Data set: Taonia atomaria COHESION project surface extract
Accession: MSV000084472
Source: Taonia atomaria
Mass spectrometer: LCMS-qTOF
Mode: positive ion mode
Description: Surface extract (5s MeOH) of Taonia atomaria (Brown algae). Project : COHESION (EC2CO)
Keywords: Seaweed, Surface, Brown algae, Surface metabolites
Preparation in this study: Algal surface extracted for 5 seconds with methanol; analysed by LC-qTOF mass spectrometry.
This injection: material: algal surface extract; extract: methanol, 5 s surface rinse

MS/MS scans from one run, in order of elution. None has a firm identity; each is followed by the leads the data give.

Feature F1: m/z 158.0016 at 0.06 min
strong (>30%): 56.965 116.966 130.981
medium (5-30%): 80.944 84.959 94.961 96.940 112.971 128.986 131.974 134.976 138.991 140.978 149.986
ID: Reads as inorganic or metal-containing ion.

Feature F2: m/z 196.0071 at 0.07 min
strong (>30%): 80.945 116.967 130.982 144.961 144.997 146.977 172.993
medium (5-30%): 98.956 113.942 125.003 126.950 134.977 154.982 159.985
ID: Reads as inorganic or metal-containing ion.

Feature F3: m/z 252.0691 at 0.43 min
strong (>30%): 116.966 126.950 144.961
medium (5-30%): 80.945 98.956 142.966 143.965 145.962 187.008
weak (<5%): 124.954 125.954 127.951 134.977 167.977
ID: Reads as inorganic or metal-containing ion.

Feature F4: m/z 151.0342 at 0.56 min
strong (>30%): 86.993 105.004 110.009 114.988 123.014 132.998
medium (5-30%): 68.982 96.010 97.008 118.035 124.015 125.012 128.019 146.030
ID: Probably not a sample metabolite as such: magnesium adduct ion, MgC5H7N2O2+. A better scan would help confirm this.

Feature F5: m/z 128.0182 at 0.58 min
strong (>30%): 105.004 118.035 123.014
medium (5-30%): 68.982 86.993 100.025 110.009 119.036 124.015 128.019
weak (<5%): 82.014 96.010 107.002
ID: Probably not a sample metabolite as such: magnesium adduct ion, MgC3H6NO3+.

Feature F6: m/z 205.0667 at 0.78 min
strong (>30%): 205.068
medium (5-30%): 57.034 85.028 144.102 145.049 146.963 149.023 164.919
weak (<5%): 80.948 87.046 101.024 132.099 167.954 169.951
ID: Composition C6H14NaO6+; not identified further. A better scan would help confirm this.

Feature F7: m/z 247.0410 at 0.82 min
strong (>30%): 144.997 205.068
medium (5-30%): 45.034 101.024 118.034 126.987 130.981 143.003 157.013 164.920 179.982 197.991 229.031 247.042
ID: Small ions: 101.024 C4H5O3+, 45.034 C2H5O+.

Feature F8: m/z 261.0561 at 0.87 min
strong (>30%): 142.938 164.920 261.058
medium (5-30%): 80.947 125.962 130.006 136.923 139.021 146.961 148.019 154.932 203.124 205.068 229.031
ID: Best ion formula, uncertain: C8H14NaO8+. A better scan would help confirm this. Much of the strong signal is not assigned to this ion.
